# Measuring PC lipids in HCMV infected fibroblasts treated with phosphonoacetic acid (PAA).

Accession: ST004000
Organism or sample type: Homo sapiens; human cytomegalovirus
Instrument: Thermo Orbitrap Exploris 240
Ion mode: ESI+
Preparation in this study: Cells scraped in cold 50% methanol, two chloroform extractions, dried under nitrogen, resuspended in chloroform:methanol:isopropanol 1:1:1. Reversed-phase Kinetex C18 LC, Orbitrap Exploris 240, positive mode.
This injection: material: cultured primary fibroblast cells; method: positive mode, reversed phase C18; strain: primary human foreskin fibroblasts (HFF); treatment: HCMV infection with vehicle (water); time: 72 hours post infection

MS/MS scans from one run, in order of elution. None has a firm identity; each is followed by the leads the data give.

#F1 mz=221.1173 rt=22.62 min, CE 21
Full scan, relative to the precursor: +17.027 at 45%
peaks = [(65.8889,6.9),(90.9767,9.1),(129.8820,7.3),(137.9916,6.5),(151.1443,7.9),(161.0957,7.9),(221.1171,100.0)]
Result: Ion formula probably C13H17O3+. A better scan would help confirm this.

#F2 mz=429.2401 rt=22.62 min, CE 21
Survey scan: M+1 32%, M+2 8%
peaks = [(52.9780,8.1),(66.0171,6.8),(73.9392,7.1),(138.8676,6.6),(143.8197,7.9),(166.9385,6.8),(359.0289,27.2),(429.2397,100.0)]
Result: Likely siloxane background ion. A better scan would help confirm this.

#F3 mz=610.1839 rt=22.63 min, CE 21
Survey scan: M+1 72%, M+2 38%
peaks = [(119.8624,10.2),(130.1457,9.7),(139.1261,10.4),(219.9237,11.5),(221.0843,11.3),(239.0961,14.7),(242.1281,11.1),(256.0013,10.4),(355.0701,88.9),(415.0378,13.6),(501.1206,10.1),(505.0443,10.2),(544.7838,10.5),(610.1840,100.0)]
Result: Likely siloxane background ion. A better scan would help confirm this.

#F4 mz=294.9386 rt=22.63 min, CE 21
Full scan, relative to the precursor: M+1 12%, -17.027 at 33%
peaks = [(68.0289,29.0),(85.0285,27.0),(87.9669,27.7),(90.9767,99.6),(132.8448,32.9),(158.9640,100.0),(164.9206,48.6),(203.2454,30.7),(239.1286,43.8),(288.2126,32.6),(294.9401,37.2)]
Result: Reads as salt cluster ion (C4H4O8Na5+). A better scan would help confirm this.

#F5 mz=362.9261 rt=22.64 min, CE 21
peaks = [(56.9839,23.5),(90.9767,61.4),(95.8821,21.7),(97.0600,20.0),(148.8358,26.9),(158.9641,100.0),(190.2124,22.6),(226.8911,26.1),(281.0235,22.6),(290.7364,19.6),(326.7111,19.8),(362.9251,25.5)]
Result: Likely inorganic or metal-containing ion.

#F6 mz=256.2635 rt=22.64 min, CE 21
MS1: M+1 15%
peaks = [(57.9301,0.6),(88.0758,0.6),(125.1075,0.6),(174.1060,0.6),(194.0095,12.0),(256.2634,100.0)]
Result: Ion formula probably C16H34NO+. Possibly formed in the source.

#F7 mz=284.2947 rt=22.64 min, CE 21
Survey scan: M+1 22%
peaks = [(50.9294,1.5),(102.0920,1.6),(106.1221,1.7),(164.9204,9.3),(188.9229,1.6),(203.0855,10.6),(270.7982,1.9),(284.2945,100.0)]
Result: Ion formula probably C18H38NO+.

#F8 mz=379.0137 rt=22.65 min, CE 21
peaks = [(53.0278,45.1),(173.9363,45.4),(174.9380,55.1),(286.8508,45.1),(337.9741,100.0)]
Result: Likely inorganic or metal-containing ion.

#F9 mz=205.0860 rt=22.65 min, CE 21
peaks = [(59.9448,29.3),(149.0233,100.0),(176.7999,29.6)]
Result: Ion formula probably C12H13O3+.
Assigned peaks: 149.0233 = C8H5O3+ (C4H8 lost)

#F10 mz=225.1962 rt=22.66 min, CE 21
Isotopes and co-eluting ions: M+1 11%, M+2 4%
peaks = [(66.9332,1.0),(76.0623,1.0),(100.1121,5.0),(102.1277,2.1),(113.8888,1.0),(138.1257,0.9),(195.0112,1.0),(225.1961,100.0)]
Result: Likely formula C13H24N2O ([M+H]+, ion C13H25N2O+).
Assigned peaks: 225.1961 = C13H25N2O+ (precursor); 102.1277 = C6H16N+ (C7H9NO lost); 100.1121 = C6H14N+ (C7H11NO lost)
Structure candidates for C13H24N2O [M+H]+, most likely first: Dicyclohexylurea, O=C(NC1CCCCC1)NC1CCCCC1: 38%; other: 62%

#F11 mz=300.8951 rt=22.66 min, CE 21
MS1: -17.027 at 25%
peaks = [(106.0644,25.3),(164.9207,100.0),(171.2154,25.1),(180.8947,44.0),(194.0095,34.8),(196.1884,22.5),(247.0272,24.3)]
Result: Likely inorganic or metal-containing ion. A better scan would help confirm this.

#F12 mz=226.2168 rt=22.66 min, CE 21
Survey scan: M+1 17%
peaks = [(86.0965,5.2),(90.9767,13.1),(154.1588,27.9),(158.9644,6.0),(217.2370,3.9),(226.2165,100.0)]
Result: Ion formula probably C14H28NO+.
Assigned peaks: 226.2165 = C14H28NO+ (precursor); 154.1588 = C10H20N+ (C4H8O lost); 86.0965 = C5H12N+ (C9H16O lost)

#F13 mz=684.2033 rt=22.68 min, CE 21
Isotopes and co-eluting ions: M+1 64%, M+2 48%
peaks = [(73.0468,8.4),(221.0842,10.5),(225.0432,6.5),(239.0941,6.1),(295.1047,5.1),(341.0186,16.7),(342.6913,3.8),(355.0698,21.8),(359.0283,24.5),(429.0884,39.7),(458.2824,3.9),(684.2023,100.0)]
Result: Likely siloxane background ion.

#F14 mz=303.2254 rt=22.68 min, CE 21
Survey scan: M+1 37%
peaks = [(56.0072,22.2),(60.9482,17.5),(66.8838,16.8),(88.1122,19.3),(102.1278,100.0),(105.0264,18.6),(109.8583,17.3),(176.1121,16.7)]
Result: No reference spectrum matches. No formula scored well.

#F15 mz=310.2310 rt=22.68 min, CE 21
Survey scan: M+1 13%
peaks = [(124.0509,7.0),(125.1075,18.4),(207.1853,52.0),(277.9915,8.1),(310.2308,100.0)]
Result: [M+H]+ of C17H31N3S; best candidate, uncertain: N,N'-dicyclohexylthiomorpholine-4-carboximidamide, C1CCC(N=C(NC2CCCCC2)N2CCSCC2)CC1. A better scan would help confirm this.
Assigned peaks: 310.2308 = C17H32N3S+ (precursor); 207.1853 = C13H23N2+ (C4H9NS lost); 125.1075 = C7H13N2+ (C10H19NS lost)
Structure candidates for C17H31N3S [M+H]+, most likely first: N,N'-dicyclohexylthiomorpholine-4-carboximidamide, C1CCC(N=C(NC2CCCCC2)N2CCSCC2)CC1: 52%; other: 48%
